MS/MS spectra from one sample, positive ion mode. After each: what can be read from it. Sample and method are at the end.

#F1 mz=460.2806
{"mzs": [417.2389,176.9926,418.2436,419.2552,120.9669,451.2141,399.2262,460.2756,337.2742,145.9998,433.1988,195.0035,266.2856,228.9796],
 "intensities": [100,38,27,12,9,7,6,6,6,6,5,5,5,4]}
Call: Ion formula probably C21H44NNaO6P+. A better scan would help confirm this. Elutes at 6.6 min.

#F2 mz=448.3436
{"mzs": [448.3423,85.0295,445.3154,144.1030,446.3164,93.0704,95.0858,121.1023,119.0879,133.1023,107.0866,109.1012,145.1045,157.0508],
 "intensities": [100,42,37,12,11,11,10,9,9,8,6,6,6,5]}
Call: Fragments with one fitting formula: 144.1030 C7H14NO2+, 133.1023 C10H13+, 121.1023 C9H13+, 107.0866 C8H11+, 95.0858 C7H11+, 93.0704 C7H9+, 85.0295 C4H5O2+. No formula scored well. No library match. Elutes at 6.6 min.

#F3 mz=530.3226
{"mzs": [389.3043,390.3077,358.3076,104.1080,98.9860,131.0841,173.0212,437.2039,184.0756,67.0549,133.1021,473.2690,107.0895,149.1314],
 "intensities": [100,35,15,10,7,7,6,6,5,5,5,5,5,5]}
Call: Ion formula C27H49NO7P+; adduct and structure open. A better scan would help confirm this. Elutes at 6.6 min.

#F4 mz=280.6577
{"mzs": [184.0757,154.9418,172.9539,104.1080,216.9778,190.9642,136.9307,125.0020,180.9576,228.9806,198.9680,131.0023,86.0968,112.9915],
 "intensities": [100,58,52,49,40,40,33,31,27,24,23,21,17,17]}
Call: No formula scored well. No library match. Elutes at 6.6 min.

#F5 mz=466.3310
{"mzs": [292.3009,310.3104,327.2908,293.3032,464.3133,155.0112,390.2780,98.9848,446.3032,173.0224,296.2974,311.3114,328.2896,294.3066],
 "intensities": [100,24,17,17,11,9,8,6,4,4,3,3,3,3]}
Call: Likely the lipid LPE O-18:1 (C23H48NO6P, [M+H]+). Estimated probability 0.89. Elutes at 6.7 min.
Assigned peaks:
  98.9848 = H4O4P+
  155.0112 = C3H8O5P+
  292.3009 = C20H38N+
  327.2908 = C20H39O3+

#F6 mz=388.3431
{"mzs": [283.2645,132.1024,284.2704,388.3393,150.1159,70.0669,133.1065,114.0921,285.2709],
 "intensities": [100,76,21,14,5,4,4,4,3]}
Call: Likely 2-[bis(2-hydroxyethyl)amino]ethyl hexadecanoate, CCCCCCCCCCCCCCCC(=O)OCCN(CCO)CCO or a close isomer (C22H45NO4, [M+H]+). Estimated probability 0.71. Elutes at 6.7 min.
Assigned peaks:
  114.0921 = C6H12NO+
  132.1024 = C6H14NO2+
  283.2645 = C18H35O2+
Ranked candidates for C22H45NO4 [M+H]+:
  2-[bis(2-hydroxyethyl)amino]ethyl hexadecanoate, CCCCCCCCCCCCCCCC(=O)OCCN(CCO)CCO, p=0.71
  not listed, p=0.29

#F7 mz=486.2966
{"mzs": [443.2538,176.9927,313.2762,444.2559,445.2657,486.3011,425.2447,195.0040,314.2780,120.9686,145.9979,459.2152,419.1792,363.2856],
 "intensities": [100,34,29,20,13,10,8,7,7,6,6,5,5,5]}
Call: Ion formula C23H46NNaO6P+; adduct and structure open. A better scan would help confirm this. Elutes at 6.7 min.

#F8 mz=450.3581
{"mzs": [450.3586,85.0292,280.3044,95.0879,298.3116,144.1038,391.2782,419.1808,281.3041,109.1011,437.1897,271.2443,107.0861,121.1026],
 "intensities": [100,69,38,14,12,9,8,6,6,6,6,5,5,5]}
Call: Fragments with one fitting formula: 121.1026 C9H13+, 107.0861 C8H11+, 85.0292 C4H5O2+. No formula scored well. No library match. Elutes at 6.8 min.

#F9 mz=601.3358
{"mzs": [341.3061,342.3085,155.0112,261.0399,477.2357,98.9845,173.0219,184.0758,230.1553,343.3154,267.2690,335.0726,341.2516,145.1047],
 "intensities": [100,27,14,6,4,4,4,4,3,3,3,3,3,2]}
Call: Ion formula C27H54O12P+; adduct and structure open. Elutes at 6.9 min.

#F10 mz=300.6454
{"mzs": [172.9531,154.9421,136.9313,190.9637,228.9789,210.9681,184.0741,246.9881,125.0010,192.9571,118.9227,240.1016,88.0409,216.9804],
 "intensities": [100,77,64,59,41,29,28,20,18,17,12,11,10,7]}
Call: Likely inorganic or metal-containing ion. Estimated probability 0.80. Elutes at 6.9 min.

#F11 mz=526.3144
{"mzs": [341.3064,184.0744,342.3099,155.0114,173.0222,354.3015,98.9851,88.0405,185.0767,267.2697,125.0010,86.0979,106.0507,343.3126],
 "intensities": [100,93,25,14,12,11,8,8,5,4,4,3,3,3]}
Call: Tentatively the lipid LPS 18:0 (C24H48NO9P, [M+H]+). Estimated probability 0.58. Elutes at 6.9 min.
Assigned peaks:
  88.0405 = C3H6NO2+
  98.9851 = H4O4P+
  155.0114 = C3H8O5P+
  173.0222 = C3H10O6P+
  184.0744 = C5H15NO4P+
  341.3064 = C21H41O3+
  354.3015 = C21H40NO3+

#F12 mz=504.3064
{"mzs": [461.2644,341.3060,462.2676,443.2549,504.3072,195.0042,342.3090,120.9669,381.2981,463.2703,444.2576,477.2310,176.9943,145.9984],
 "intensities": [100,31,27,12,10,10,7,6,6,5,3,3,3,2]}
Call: Ion formula C23H48NNaO7P+; adduct and structure open. A better scan would help confirm this. Elutes at 7.0 min.

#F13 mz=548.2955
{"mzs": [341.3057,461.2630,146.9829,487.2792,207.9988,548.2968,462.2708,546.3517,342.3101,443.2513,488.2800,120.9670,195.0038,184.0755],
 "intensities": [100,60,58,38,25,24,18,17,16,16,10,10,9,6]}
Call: Ion formula C24H48NNaO9P+; adduct and structure open. Elutes at 7.0 min.

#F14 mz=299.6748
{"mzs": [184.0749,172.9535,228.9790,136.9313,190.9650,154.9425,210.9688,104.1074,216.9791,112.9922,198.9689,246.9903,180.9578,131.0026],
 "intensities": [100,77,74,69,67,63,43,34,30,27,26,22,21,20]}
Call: No formula scored well. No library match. Elutes at 7.0 min.

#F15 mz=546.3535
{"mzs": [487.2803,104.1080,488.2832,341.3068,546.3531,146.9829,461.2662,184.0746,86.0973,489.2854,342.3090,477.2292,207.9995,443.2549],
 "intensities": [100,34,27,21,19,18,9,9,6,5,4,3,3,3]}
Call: Tentatively the lipid LPC 18:0 (C26H54NO7P, [M+Na]+). Elutes at 7.0 min.

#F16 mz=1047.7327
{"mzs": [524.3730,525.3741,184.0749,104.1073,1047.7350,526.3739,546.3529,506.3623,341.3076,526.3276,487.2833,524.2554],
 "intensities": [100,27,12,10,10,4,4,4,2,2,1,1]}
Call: Ion formula C52H109N2O14P2+; adduct and structure open. Some main peaks are unassigned, so the spectrum may be mixed. Elutes at 7.1 min.

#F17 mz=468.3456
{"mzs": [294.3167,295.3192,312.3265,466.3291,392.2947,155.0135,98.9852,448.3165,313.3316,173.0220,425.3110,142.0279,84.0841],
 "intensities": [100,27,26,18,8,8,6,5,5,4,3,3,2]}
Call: Tentatively the lipid LPE O-18:0 (C23H50NO6P, [M+H]+). The call may need more than this one scan. Estimated probability 0.52. Elutes at 7.1 min.
Assigned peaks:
  98.9852 = H4O4P+
  294.3167 = C20H40N+
  392.2947 = C20H43NO4P+

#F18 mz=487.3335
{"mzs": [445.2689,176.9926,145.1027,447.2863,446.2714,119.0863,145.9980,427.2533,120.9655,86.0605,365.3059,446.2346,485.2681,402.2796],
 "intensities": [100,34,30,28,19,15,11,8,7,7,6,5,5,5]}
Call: Fragments with one fitting formula: 145.1027 C11H13+, 119.0863 C9H11+, 86.0605 C4H8NO+. No formula scored well. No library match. Elutes at 7.1 min.

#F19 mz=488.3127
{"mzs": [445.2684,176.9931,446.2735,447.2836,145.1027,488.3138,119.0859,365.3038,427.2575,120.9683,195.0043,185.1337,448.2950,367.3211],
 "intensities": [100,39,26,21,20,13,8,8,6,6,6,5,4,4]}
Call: Ion formula C23H48NNaO6P+; adduct and structure open. A better scan would help confirm this. Elutes at 7.2 min.

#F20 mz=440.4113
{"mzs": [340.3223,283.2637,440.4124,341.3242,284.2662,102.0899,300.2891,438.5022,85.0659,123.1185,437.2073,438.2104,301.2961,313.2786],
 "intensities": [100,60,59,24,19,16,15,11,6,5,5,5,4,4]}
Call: Ion formula C27H54NO3+; adduct and structure open. A better scan would help confirm this. Elutes at 7.2 min.

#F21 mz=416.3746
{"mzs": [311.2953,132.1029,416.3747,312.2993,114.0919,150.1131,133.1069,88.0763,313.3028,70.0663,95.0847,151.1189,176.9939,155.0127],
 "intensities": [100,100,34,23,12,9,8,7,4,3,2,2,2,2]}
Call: Ion formula probably C24H50NO4+. This ion alone may not settle the call. Elutes at 7.3 min.

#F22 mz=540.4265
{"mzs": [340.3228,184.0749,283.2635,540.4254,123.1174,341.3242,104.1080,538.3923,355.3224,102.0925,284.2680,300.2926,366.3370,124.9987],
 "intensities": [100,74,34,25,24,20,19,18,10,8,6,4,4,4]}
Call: Fragments with one fitting formula: 123.1174 C9H15+, 104.1080 C5H14NO+, 102.0925 C5H12NO+. Possible markers: 104.1080 (choline). No formula scored well. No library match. Elutes at 7.3 min.

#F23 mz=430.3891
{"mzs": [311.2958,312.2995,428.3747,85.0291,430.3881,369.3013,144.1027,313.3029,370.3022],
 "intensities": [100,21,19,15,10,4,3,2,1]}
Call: Ion formula probably C25H52NO4+. Estimated probability 0.69. Elutes at 7.4 min.
Assigned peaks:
  85.0291 = C4H5O2+
  311.2958 = C20H39O2+
  430.3881 = precursor
Ranked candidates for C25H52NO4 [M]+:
  bis(2-hydroxyethyl)-methyl-(2-octadecanoyloxyethyl)azanium, CCCCCCCCCCCCCCCCCC(=O)OCC[N+](C)(CCO)CCO, p=0.21
  not listed, p=0.79

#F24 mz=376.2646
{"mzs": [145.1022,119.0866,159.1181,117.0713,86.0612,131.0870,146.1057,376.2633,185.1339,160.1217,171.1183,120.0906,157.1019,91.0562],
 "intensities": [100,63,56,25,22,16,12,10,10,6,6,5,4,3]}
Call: Ion C26H34NO+, likely [M+H]+ of C26H33NO; structure open. Estimated probability 0.88. Elutes at 7.5 min.
Assigned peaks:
  86.0612 = C4H8NO+
  117.0713 = C9H9+
  119.0866 = C9H11+
  131.0870 = C10H11+
  145.1022 = C11H13+
  157.1019 = C12H13+
  159.1181 = C12H15+
  171.1183 = C13H15+
  185.1339 = C14H17+
  376.2633 = precursor

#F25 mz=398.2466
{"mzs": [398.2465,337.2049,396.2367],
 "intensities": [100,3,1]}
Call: Ion formula C26H33NNaO+; adduct and structure open. This ion alone may not settle the call. Elutes at 7.5 min.

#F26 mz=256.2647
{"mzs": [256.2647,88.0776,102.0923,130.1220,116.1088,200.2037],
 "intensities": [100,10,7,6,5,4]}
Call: Ion C16H34NO+, likely [M+H]+ of C16H33NO; structure open. Elutes at 7.7 min.

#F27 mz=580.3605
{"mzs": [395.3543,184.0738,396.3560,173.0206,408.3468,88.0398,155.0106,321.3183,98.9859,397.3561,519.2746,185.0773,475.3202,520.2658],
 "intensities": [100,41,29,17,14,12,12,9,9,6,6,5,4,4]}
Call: Tentatively the lipid LPS 22:1 (C28H54NO9P, [M+H]+). A better scan would help confirm this. Estimated probability 0.66. Elutes at 7.7 min.
Assigned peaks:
  88.0398 = C3H6NO2+
  98.9859 = H4O4P+
  155.0106 = C3H8O5P+
  184.0738 = C5H15NO4P+
  321.3183 = C22H41O+
  395.3543 = C25H47O3+
  475.3202 = C25H48O6P+

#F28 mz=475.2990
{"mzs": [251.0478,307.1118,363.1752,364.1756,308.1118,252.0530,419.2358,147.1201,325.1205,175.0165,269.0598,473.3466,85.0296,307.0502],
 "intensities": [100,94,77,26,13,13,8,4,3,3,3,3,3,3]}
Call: Ion C28H44O4P+, likely [M+H]+ of C28H43O4P; structure open. Likely class: Organic phosphoric acids and derivatives. Estimated probability 0.90. Elutes at 7.8 min.
Assigned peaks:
  251.0478 = C12H12O4P+
  307.1118 = C16H20O4P+
  363.1752 = C20H28O4P+
Ranked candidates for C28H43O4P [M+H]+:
  bis(2,4-ditert-butylphenyl) hydrogen phosphate, CC(C)(C)c1ccc(OP(=O)(O)Oc2ccc(C(C)(C)C)cc2C(C)(C)C)c(C(C)(C)C)c1, p=0.30
  bis(2,6-ditert-butylphenyl) hydrogen phosphate, CC(C)(C)c1cccc(C(C)(C)C)c1OP(=O)(O)Oc1c(C(C)(C)C)cccc1C(C)(C)C, p=0.07
  CC(C)(C)CC(C)(C)c1ccc(OP(=O)(O)Oc2ccc(C(C)(C)CC(C)(C)C)cc2)cc1, p=0.04
  bis(3,5-ditert-butylphenyl) hydrogen phosphate, CC(C)(C)c1cc(OP(=O)(O)Oc2cc(C(C)(C)C)cc(C(C)(C)C)c2)cc(C(C)(C)C)c1, p=0.03
  not listed, p=0.56

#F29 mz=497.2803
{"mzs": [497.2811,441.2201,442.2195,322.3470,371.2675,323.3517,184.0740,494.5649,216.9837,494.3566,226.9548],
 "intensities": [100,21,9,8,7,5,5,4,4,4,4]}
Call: [M+H]+ of C24H40N4O5S; best candidate, uncertain: Cc1c(C)c(S(=O)(=O)NC(N)=NCCCC(N)C(=O)OC(C)(C)C)c(C)c2c1OC(C)(C)CC2. A better scan would help confirm this. Estimated probability 0.53. Elutes at 7.8 min.
Assigned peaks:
  184.0740 = C7H10N3O3+
  371.2675 = C18H35N4O4+
  441.2201 = C20H33N4O5S+
  497.2811 = precursor
Ranked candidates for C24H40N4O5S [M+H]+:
  Cc1c(C)c(S(=O)(=O)NC(N)=NCCCC(N)C(=O)OC(C)(C)C)c(C)c2c1OC(C)(C)CC2, p=0.53
  not listed, p=0.47

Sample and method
Species: Mus musculus
Instrument: impact
Study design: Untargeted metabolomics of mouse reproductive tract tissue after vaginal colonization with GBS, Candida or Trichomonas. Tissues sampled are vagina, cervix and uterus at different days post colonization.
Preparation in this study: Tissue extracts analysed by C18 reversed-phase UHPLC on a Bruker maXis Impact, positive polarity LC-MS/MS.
Sample: material: vagina; method: C18 RP-UHPLC positive maXis Impact; treatment: Trichomonas colonization
Accession: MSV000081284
